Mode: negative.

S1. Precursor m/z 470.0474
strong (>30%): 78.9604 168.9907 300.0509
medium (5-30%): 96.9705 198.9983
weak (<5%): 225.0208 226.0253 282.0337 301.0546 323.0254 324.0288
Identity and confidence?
Ion formula probably C12H18N5O11P2-. This ion alone may not settle the call. Elutes at 7.7 min.

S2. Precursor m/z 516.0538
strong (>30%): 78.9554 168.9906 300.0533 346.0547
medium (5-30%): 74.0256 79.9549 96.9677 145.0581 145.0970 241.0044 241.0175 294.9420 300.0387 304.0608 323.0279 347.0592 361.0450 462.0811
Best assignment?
Ion formula probably C13H20N5O13P2-. Estimated probability 0.75. Elutes at 7.8 min.
Peak assignments: 74.0256: C2H4NO2-; 294.9420: C7H5O9P2-

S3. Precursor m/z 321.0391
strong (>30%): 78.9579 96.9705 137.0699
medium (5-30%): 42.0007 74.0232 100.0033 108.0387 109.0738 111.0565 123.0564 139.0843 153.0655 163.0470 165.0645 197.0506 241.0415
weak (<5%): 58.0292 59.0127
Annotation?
By mass alone: 111.0565 C5H7N2O-, 100.0033 C3H2NO3-. No formula scored well. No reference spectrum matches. Elutes at 7.8 min.

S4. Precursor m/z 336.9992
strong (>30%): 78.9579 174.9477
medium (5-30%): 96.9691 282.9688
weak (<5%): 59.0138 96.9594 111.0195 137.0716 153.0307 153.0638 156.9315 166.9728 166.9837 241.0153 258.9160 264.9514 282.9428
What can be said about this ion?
Reads as inorganic or metal-containing ion. Estimated probability 0.80. Elutes at 7.8 min.

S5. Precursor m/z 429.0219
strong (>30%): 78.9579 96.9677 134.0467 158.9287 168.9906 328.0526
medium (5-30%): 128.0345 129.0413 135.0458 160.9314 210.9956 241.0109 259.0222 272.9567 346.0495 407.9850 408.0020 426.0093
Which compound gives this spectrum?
Ion formula probably C9H19O15P2-. This scan alone may not settle the call. Some main peaks are unassigned, so the spectrum may be mixed. Elutes at 7.8 min.

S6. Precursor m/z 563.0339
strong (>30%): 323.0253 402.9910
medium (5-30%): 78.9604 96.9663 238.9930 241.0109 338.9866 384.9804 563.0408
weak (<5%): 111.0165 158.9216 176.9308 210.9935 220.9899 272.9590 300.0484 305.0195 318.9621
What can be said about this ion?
[M-H]- of C15H22N2O17P2; best candidate, uncertain: O=C1C(O)C(CO)OC(OP(=O)(O)OP(=O)(O)OCC2OC(n3ccc(=O)[nH]c3=O)C(O)C2O)C1O. Estimated probability 0.70. Elutes at 7.8 min.
Peak assignments: 300.0484: C8H15NO9P-
Candidates for C15H22N2O17P2 [M-H]-, with the chance of each: O=C1C(O)C(CO)OC(OP(=O)(O)OP(=O)(O)OCC2OC(n3ccc(=O)[nH]c3=O)C(O)C2O)C1O (70%); other (30%)

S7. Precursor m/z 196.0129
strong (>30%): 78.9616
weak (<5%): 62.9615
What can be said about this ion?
Ion formula probably C3H7N3O5P-. This scan alone may not settle the call. Some main peaks are unassigned, so the spectrum may be mixed. Elutes at 7.8 min.

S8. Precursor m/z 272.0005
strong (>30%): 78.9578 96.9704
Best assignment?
C6H11NO7PS-; most likely C6H12NO7PS as [M-H]-. No structure assigned. Estimated probability 0.85. Elutes at 7.8 min.
Peak assignments: 78.9578: O3P-; 96.9704: H2O4P-

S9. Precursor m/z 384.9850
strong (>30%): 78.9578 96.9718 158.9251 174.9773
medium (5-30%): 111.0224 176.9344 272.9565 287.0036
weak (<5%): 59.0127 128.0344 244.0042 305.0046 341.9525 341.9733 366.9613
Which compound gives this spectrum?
C9H11N2O11P2-; most likely C9H12N2O11P2 as [M-H]-. No structure assigned. Elutes at 7.8 min.

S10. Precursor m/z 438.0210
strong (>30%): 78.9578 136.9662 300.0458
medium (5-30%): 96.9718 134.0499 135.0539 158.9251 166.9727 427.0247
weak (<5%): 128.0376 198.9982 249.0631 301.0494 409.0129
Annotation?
Reads as inorganic or metal-containing ion. Estimated probability 0.80. Elutes at 7.8 min.

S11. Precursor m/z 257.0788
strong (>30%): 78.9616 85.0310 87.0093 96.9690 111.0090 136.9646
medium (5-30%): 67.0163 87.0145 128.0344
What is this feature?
The ion is C10H13N2O6-. This ion alone may not settle the call. Some main peaks are unassigned, so the spectrum may be mixed. Elutes at 7.8 min.

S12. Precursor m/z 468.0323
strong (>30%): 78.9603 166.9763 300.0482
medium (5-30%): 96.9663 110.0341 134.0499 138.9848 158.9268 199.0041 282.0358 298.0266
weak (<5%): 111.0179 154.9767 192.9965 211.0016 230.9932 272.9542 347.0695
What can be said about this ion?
Reads as inorganic or metal-containing ion. Estimated probability 0.80. Elutes at 7.8 min.

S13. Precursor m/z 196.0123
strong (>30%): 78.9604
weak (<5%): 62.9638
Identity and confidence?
Ion formula probably C3H7N3O5P-. This scan alone may not settle the call. Elutes at 7.8 min.

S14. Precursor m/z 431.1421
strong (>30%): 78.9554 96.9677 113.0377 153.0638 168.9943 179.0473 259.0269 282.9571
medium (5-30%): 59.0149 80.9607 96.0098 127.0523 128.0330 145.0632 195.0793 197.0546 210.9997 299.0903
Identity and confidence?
The ion is C16H23N4O10-. This ion alone may not settle the call. Elutes at 7.8 min.

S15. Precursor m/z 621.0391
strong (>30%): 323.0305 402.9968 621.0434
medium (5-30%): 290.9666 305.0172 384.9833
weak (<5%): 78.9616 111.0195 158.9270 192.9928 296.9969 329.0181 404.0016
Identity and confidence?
C17H23N2O19P2-; most likely C17H24N2O19P2 as [M-H]-. No structure assigned. Estimated probability 0.90. Elutes at 7.8 min.
Peak assignments: 111.0195: C4H3N2O2-; 621.0434: precursor
Candidates for C17H24N2O19P2 [M-H]-, with the chance of each: CC(=O)OC1C(O)C(OP(=O)(O)OP(=O)(O)OCC2OC(n3ccc(=O)[nH]c3=O)C(O)C2O)OC(C(=O)O)C1O (in silico) (11%); CC(=O)OC1C(C(=O)O)OC(OP(=O)(O)OP(=O)(O)OCC2OC(n3ccc(=O)[nH]c3=O)C(O)C2O)C(O)C1O (in silico) (5%); CC(=O)OC1C(OP(=O)(O)OP(=O)(O)OCC2OC(n3ccc(=O)[nH]c3=O)C(O)C2O)OC(C(=O)O)C(O)C1O (in silico) (3%); other (81%)

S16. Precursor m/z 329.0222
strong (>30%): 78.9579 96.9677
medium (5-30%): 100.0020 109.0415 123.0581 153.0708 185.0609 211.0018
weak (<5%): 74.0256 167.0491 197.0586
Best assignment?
C8H14N2O8PS-; most likely C8H15N2O8PS as [M-H]-. No structure assigned. Some main peaks are unassigned, so the spectrum may be mixed. Elutes at 7.8 min.

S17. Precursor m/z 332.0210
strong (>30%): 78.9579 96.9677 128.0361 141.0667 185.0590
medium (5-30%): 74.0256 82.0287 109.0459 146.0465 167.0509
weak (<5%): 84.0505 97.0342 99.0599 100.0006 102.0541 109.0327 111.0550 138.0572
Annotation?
Ion formula probably C8H15NO9PS-. This ion alone may not settle the call. Estimated probability 0.71. The spectrum may be mixed. Elutes at 7.8 min.
Peak assignments: 74.0256: C2H4NO2-; 78.9579: O3P-; 82.0287: C4H4NO-; 128.0361: C5H6NO3-; 138.0572: C7H8NO2-; 146.0465: C5H8NO4-; 185.0590: C5H14O5P-

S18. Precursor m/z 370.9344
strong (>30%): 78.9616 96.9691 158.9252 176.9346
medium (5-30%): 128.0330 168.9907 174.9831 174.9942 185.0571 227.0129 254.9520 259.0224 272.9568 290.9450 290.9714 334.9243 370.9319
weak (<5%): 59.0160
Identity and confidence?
Ion formula probably C5H10O13P3-. Some main peaks are unassigned, so the spectrum may be mixed. Elutes at 7.8 min.

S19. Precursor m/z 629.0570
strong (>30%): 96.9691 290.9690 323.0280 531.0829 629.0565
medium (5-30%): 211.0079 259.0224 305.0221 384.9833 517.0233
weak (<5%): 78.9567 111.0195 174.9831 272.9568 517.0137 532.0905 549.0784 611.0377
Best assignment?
Ion formula probably C18H23N4O17P2-. Estimated probability 0.75. Elutes at 7.8 min.
Peak assignments: 96.9691: H2O4P-; 111.0195: C4H3N2O2-; 629.0565: precursor

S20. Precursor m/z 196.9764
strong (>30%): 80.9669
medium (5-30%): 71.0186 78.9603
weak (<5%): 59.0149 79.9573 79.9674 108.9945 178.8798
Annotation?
C4H5O7S-; most likely C4H6O7S as [M-H]-. No structure assigned. Some main peaks are unassigned, so the spectrum may be mixed. Elutes at 7.8 min.

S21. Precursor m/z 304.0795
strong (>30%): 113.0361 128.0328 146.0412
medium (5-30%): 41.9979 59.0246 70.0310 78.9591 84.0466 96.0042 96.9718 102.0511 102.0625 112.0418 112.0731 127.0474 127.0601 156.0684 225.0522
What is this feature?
By mass alone: 84.0466 C4H6NO-, 70.0310 C3H4NO-. No formula scored well. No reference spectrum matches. Elutes at 7.8 min.

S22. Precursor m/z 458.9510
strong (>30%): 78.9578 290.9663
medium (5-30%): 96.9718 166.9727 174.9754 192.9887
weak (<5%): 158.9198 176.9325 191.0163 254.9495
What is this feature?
Reads as inorganic or metal-containing ion. Estimated probability 0.80. Elutes at 7.9 min.

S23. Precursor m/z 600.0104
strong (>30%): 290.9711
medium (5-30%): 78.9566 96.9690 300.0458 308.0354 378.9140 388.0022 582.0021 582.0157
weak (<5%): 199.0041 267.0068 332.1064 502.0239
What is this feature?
Reads as inorganic or metal-containing ion. Estimated probability 0.80. Elutes at 7.9 min.

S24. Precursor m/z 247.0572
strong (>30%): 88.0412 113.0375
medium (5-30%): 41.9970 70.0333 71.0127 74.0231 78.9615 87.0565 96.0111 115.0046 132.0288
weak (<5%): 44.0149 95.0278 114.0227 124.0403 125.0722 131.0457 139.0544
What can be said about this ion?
Ion formula probably C8H11N2O7-. This ion alone may not settle the call. Elutes at 7.9 min.

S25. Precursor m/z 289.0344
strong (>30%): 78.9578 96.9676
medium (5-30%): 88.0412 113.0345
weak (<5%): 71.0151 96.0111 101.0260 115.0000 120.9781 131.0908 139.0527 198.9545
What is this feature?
The ion is C7H14O10P-. This scan alone may not settle the call. Some main peaks are unassigned, so the spectrum may be mixed. Elutes at 7.9 min.

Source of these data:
Source: Homo sapiens
Mass spectrometer: ABI Sciex 6600 TripleTOF
Material: Cultured cells
Strain: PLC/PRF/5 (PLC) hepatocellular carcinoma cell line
Genotype: wild type
Sample: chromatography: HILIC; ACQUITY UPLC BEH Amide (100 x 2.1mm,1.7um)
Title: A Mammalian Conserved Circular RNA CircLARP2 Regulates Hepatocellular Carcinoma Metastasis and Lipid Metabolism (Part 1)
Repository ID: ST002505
